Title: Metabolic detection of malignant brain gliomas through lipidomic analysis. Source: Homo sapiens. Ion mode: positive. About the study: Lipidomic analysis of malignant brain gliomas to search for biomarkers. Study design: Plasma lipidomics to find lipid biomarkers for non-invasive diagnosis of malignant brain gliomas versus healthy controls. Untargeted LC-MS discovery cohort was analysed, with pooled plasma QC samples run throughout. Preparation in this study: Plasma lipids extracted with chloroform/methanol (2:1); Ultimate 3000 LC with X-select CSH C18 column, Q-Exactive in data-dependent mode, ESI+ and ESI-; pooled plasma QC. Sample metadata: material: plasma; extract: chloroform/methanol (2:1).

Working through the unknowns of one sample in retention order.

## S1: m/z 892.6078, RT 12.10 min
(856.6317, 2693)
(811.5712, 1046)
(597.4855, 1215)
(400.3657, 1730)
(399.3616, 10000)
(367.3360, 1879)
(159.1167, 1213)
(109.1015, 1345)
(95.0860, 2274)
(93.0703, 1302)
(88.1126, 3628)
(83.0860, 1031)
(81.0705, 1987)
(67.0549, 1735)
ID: Neutral losses: HCl to 856.6317. Low-mass fragments fit 159.1167 C12H15+, 109.1015 C8H13+, 95.0860 C7H11+, 93.0703 C7H9+, 88.1126 C5H14N+, 83.0860 C6H11+, 81.0705 C6H9+, 67.0549 C5H7+.

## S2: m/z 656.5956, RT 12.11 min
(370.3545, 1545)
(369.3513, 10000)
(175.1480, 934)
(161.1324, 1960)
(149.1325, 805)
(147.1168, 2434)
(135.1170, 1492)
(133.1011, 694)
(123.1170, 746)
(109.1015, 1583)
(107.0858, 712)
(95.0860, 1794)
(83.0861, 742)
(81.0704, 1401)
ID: Candidate ion formulas, none certain: C43H78NO3+, score 0.79. Assuming C43H78NO3+: fragment formulas: 369.3513 C27H45+, 175.1480 C13H19+, 161.1324 C12H17+, 149.1325 C11H17+, 147.1168 C11H15+, 135.1170 C10H15+, 133.1011 C10H13+, 123.1170 C9H15+, 109.1015 C8H13+, 107.0858 C8H11+, 95.0860 C7H11+, 83.0861 C6H11+, 81.0704 C6H9+.

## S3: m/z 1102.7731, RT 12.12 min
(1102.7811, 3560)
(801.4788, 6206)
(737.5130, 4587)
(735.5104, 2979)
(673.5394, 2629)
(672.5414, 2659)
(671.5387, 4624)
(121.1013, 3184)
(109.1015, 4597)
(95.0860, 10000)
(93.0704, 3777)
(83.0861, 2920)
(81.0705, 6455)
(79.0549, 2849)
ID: Low-mass fragments fit 121.1013 C9H13+, 109.1015 C8H13+, 95.0860 C7H11+, 93.0704 C7H9+, 83.0861 C6H11+, 81.0705 C6H9+, 79.0549 C6H7+.

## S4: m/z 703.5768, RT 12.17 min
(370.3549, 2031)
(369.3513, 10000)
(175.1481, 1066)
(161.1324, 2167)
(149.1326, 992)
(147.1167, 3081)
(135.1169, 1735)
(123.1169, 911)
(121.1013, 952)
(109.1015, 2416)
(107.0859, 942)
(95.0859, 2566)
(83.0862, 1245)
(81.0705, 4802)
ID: Low-mass fragments fit 161.1324 C12H17+, 149.1326 C11H17+, 147.1167 C11H15+, 135.1169 C10H15+, 123.1169 C9H15+, 121.1013 C9H13+, 109.1015 C8H13+, 107.0859 C8H11+, 95.0859 C7H11+, 83.0862 C6H11+, 81.0705 C6H9+. Candidate ion formulas, none certain: C46H75N2O3+, score 0.09.

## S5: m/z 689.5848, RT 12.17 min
(370.3551, 1688)
(369.3513, 10000) (C27H45+)
(175.1479, 1371) (C13H19+)
(161.1324, 2595) (C12H17+)
(149.1325, 1372) (C11H17+)
(147.1168, 3459) (C11H15+)
(135.1169, 2147) (C10H15+)
(133.1012, 1349) (C10H13+)
(121.1014, 1530) (C9H13+)
(109.1015, 2179) (C8H13+)
(95.0860, 2820) (C7H11+)
(93.0703, 1295) (C7H9+)
(83.0861, 1410) (C6H11+)
(81.0705, 3042) (C6H9+)
ID: Probably CE 20:4;O, C47H76O3, as [M+H]+.

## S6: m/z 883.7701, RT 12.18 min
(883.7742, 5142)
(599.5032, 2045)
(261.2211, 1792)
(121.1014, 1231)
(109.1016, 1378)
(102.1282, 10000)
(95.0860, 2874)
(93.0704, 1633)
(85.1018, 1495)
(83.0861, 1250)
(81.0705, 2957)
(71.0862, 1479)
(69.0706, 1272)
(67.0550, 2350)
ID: Low-mass fragments fit 121.1014 C9H13+, 109.1016 C8H13+, 102.1282 C6H16N+, 95.0860 C7H11+, 93.0704 C7H9+, 85.1018 C6H13+, 83.0861 C6H11+, 81.0705 C6H9+, 71.0862 C5H11+, 69.0706 C5H9+, 67.0550 C5H7+.

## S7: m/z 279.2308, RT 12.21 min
(279.2317, 4458) (C18H31O2+ (precursor))
(165.1272, 1047) (C11H17O+ (loss of C7H14O))
(149.0233, 10000)
(147.1168, 1954) (C11H15+ (loss of C7H16O2))
(137.1325, 920) (C10H17+ (loss of C8H14O2))
(135.1169, 884) (C10H15+ (loss of C8H16O2))
(123.1171, 1052) (C9H15+ (loss of C9H16O2))
(109.1015, 1881) (C8H13+ (loss of C10H18O2))
(99.0809, 2651) (C6H11O+ (loss of C12H20O))
(95.0860, 5386) (C7H11+ (loss of C11H20O2))
(93.0704, 949) (C7H9+ (loss of C11H22O2))
(81.0705, 6431) (C6H9+ (loss of C12H22O2))
(71.0862, 2898) (C5H11+)
(67.0549, 4746) (C5H7+)
ID: The ion is C18H31O2+. Class: Fatty Acyls.

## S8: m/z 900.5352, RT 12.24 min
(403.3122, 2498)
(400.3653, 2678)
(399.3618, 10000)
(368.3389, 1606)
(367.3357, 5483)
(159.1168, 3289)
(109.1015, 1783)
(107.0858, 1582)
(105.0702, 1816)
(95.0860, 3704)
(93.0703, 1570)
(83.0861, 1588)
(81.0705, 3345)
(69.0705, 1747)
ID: Low-mass fragments fit 159.1168 C12H15+, 109.1015 C8H13+, 107.0858 C8H11+, 105.0702 C8H9+, 95.0860 C7H11+, 93.0703 C7H9+, 83.0861 C6H11+, 81.0705 C6H9+, 69.0705 C5H9+.

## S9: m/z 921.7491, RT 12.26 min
(921.7506, 10000) (C57H102NaO7+ (precursor))
(639.4963, 1311)
(319.2244, 1281) (C18H32NaO3+)
(121.1015, 432) (C9H13+)
(109.1016, 715) (C8H13+)
(97.1015, 396) (C7H13+)
(95.0860, 1483) (C7H11+)
(93.0703, 668) (C7H9+)
(83.0861, 676) (C6H11+)
(81.0705, 1366) (C6H9+)
(74.0971, 5142)
(71.0863, 432) (C5H11+)
(69.0706, 765) (C5H9+)
(67.0550, 1202) (C5H7+)
ID: The ion is C57H102NaO7+. Class: Glycerolipids.

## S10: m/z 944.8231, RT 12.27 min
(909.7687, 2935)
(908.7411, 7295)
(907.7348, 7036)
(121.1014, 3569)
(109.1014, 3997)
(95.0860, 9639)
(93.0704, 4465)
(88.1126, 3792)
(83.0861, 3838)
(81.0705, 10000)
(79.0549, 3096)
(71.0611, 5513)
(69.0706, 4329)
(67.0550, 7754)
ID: Low-mass fragments fit 121.1014 C9H13+, 109.1014 C8H13+, 95.0860 C7H11+, 93.0704 C7H9+, 88.1126 C5H14N+, 83.0861 C6H11+, 81.0705 C6H9+, 79.0549 C6H7+, 71.0611 C3H7N2+, 69.0706 C5H9+, 67.0550 C5H7+.

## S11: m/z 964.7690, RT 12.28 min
(667.5057, 8960) (C41H72KO4+)
(665.4903, 3162) (C41H70KO4+)
(601.5190, 4363) (C39H69O4+)
(599.5032, 5415) (C39H67O4+)
(121.1014, 2756) (C9H13+)
(109.1015, 4131) (C8H13+)
(95.0860, 8892) (C7H11+)
(93.0704, 3489) (C7H9+)
(88.1126, 2482) (C5H14N+)
(83.0861, 2708) (C6H11+)
(81.0705, 10000) (C6H9+)
(79.0549, 2822) (C6H7+)
(69.0706, 3132) (C5H9+)
(67.0549, 7080) (C5H7+)
ID: Ion formula probably C59H107KNO6+. This ion alone may not settle the call.

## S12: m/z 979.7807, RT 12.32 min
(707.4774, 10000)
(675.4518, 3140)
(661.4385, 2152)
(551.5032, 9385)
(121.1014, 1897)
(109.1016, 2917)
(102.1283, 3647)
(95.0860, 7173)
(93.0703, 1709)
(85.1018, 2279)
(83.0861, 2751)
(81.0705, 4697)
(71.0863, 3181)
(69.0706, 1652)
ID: Low-mass fragments fit 121.1014 C9H13+, 109.1016 C8H13+, 102.1283 C6H16N+, 95.0860 C7H11+, 93.0703 C7H9+, 85.1018 C6H13+, 83.0861 C6H11+, 81.0705 C6H9+, 71.0863 C5H11+, 69.0706 C5H9+.

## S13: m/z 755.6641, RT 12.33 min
(370.3536, 337)
(369.3514, 2330) (C27H45+)
(161.1323, 496) (C12H17+)
(147.1167, 641) (C11H15+)
(135.1168, 378)
(109.1015, 490) (C8H13+)
(95.0860, 611) (C7H11+)
(89.1158, 557)
(88.1126, 3103) (C5H14N+)
(81.0705, 459) (C6H9+)
(59.0612, 10000) (C2H7N2+)
ID: Ion formula probably C48H87N2O4+. This ion alone may not settle the call.

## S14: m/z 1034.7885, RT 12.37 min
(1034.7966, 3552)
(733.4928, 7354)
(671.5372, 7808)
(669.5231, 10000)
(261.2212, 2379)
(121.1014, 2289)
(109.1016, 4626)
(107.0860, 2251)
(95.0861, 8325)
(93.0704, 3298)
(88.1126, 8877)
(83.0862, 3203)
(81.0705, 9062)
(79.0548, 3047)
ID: Low-mass fragments fit 121.1014 C9H13+, 109.1016 C8H13+, 107.0860 C8H11+, 95.0861 C7H11+, 93.0704 C7H9+, 88.1126 C5H14N+, 83.0862 C6H11+, 81.0705 C6H9+, 79.0548 C6H7+.

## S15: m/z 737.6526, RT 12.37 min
(702.5878, 765)
(701.5840, 2206)
(400.3651, 710)
(399.3620, 1536)
(371.3574, 548)
(370.3550, 922)
(369.3523, 459) (C27H45+)
(367.3359, 493) (C27H43+)
(333.2401, 899)
(161.1325, 327)
(159.1167, 380)
(147.1166, 354)
(74.0971, 745) (C4H12N+)
(59.0612, 10000) (C2H7N2+)
ID: Ion formula probably C48H85N2O3+. This ion alone may not settle the call.

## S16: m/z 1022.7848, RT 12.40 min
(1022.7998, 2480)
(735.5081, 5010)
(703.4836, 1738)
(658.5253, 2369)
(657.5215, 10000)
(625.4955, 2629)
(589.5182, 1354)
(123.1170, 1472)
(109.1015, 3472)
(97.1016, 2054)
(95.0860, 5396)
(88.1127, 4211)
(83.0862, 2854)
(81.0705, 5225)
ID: Low-mass fragments fit 123.1170 C9H15+, 109.1015 C8H13+, 97.1016 C7H13+, 95.0860 C7H11+, 88.1127 C5H14N+, 83.0862 C6H11+, 81.0705 C6H9+.

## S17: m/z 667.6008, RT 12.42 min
(370.3548, 1776)
(369.3514, 10000) (C27H45+)
(175.1482, 1216) (C13H19+)
(161.1325, 2700) (C12H17+)
(149.1325, 1210) (C11H17+)
(147.1169, 2859) (C11H15+)
(135.1169, 1906) (C10H15+)
(123.1171, 929) (C9H15+)
(121.1015, 1111) (C9H13+)
(109.1015, 2103) (C8H13+)
(95.0860, 2305) (C7H11+)
(83.0862, 1265) (C6H11+)
(81.0705, 3225) (C6H9+)
(69.0706, 978) (C5H9+)
ID: Probably CE 18:1;O, C45H78O3, as [M+H]+.

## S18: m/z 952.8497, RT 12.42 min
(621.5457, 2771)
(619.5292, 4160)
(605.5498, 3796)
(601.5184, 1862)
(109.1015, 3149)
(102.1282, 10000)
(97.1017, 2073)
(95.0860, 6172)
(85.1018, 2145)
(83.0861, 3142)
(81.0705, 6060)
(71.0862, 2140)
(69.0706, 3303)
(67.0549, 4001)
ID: Low-mass fragments fit 109.1015 C8H13+, 102.1282 C6H16N+, 97.1017 C7H13+, 95.0860 C7H11+, 85.1018 C6H13+, 83.0861 C6H11+, 81.0705 C6H9+, 71.0862 C5H11+, 69.0706 C5H9+, 67.0549 C5H7+.

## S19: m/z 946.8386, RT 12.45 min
(946.8503, 3591) (C59H112NO7+ (precursor))
(911.7606, 3093)
(910.7541, 9067)
(909.7508, 10000)
(121.1013, 3030) (C9H13+)
(109.1016, 3252) (C8H13+)
(95.0860, 7876) (C7H11+)
(93.0705, 3213) (C7H9+)
(88.1126, 5356)
(83.0861, 3215) (C6H11+)
(81.0705, 7227) (C6H9+)
(71.0611, 6904)
(69.0706, 3701) (C5H9+)
(67.0550, 6104) (C5H7+)
ID: Ion formula probably C59H112NO7+.

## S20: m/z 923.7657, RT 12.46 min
(923.7670, 10000) (C57H104NaO7+ (precursor))
(642.5168, 472)
(641.5120, 1852)
(321.2399, 1460) (C18H34NaO3+)
(109.1014, 446) (C8H13+)
(97.1018, 311) (C7H13+)
(95.0860, 931) (C7H11+)
(93.0704, 268) (C7H9+)
(83.0863, 503) (C6H11+)
(81.0706, 1033) (C6H9+)
(79.0551, 288) (C6H7+)
(74.0971, 1774)
(69.0706, 619) (C5H9+)
(67.0550, 759) (C5H7+)
ID: Ion formula probably C57H104NaO7+.

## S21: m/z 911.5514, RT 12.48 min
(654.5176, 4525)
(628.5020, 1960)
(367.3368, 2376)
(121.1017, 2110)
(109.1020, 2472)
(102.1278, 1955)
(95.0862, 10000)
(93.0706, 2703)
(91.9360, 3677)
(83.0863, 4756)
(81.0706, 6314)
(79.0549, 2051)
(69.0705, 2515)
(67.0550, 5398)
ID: Low-mass fragments fit 121.1017 C9H13+, 109.1020 C8H13+, 102.1278 C6H16N+, 95.0862 C7H11+, 93.0706 C7H9+, 83.0863 C6H11+, 81.0706 C6H9+, 79.0549 C6H7+, 69.0705 C5H9+, 67.0550 C5H7+.

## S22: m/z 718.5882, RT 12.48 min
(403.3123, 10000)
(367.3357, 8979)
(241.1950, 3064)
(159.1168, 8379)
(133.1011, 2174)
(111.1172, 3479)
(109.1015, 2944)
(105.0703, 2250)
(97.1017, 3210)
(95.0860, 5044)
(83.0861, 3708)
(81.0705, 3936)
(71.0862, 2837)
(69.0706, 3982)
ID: Low-mass fragments fit 159.1168 C12H15+, 133.1011 C10H13+, 111.1172 C8H15+, 109.1015 C8H13+, 105.0703 C8H9+, 97.1017 C7H13+, 95.0860 C7H11+, 83.0861 C6H11+, 81.0705 C6H9+, 71.0862 C5H11+, 69.0706 C5H9+. Candidate ion formulas, none certain: C44H81NO4P+, score 0.15.

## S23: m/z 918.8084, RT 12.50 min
(619.5297, 6040) (C39H71O5+)
(617.5145, 5068) (C39H69O5+)
(605.5490, 2751) (C39H73O4+)
(603.5346, 7852) (C39H71O4+)
(121.1014, 3501) (C9H13+)
(109.1016, 5220) (C8H13+)
(97.1018, 2920) (C7H13+)
(95.0860, 10000) (C7H11+)
(93.0704, 3237) (C7H9+)
(83.0862, 4424) (C6H11+)
(81.0705, 9033) (C6H9+)
(71.0862, 3613) (C5H11+)
(69.0706, 4795) (C5H9+)
(67.0550, 7510) (C5H7+)
ID: Ion C57H108NO7+, likely [M+NH4]+ of C57H104O7; structure open. A better scan would help confirm this.

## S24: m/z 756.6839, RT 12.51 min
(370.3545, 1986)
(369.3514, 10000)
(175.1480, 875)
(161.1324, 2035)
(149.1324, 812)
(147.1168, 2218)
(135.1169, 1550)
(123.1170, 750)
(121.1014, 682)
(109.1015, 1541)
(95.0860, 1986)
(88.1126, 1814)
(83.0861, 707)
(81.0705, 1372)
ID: Candidate ion formulas, none certain: C49H90NO4+, score 0.68. Assuming C49H90NO4+: fragment formulas: 369.3514 C27H45+, 175.1480 C13H19+, 161.1324 C12H17+, 149.1324 C11H17+, 147.1168 C11H15+, 135.1169 C10H15+, 123.1170 C9H15+, 121.1014 C9H13+, 109.1015 C8H13+, 95.0860 C7H11+, 83.0861 C6H11+, 81.0705 C6H9+.

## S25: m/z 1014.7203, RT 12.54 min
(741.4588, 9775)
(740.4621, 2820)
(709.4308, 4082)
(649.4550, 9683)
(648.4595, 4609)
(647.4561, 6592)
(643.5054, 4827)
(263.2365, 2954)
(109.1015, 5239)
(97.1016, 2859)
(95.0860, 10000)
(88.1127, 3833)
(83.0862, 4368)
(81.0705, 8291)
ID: Low-mass fragments fit 109.1015 C8H13+, 97.1016 C7H13+, 95.0860 C7H11+, 88.1127 C5H14N+, 83.0862 C6H11+, 81.0705 C6H9+.

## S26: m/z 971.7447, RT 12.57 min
(971.7427, 10000) (C61H104KO6+ (precursor))
(936.7697, 2062)
(935.7665, 6206)
(673.4410, 1328)
(653.5107, 1326)
(603.5309, 1702) (C41H72K+)
(109.1015, 2000) (C8H13+)
(107.0861, 1490) (C8H11+)
(95.0860, 3760) (C7H11+)
(93.0702, 2050) (C7H9+)
(83.0860, 1589) (C6H11+)
(81.0705, 4138) (C6H9+)
(79.0547, 1548) (C6H7+)
(69.0706, 2157) (C5H9+)
ID: Ion formula probably C61H104KO6+. This ion alone may not settle the call.

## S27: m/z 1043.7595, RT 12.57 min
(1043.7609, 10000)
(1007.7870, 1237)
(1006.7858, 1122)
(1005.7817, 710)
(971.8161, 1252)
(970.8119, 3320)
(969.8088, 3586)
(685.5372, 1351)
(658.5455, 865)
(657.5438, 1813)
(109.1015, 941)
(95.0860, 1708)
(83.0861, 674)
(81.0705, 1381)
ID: Neutral losses: HCl to 1007.7870. Low-mass fragments fit 109.1015 C8H13+, 95.0860 C7H11+, 83.0861 C6H11+, 81.0705 C6H9+.

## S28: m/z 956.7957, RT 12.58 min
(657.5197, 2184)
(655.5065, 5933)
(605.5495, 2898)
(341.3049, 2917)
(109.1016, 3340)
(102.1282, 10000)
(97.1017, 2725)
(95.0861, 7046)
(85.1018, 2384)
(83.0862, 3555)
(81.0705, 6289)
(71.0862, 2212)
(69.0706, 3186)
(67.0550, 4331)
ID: Low-mass fragments fit 109.1016 C8H13+, 102.1282 C6H16N+, 97.1017 C7H13+, 95.0861 C7H11+, 85.1018 C6H13+, 83.0862 C6H11+, 81.0705 C6H9+, 71.0862 C5H11+, 69.0706 C5H9+, 67.0550 C5H7+.

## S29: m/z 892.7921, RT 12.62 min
(619.5296, 6338) (C39H71O5+)
(591.4986, 4302) (C37H67O5+)
(579.5349, 5156) (C37H71O4+)
(577.5187, 5405) (C37H69O4+)
(109.1015, 5938) (C8H13+)
(97.1017, 3088) (C7H13+)
(95.0860, 10000) (C7H11+)
(93.0703, 3101) (C7H9+)
(85.1017, 2957) (C6H13+)
(83.0861, 4307) (C6H11+)
(81.0705, 8804) (C6H9+)
(71.0862, 4634) (C5H11+)
(69.0706, 3882) (C5H9+)
(67.0550, 6069) (C5H7+)
ID: Ion formula probably C55H106NO7+.
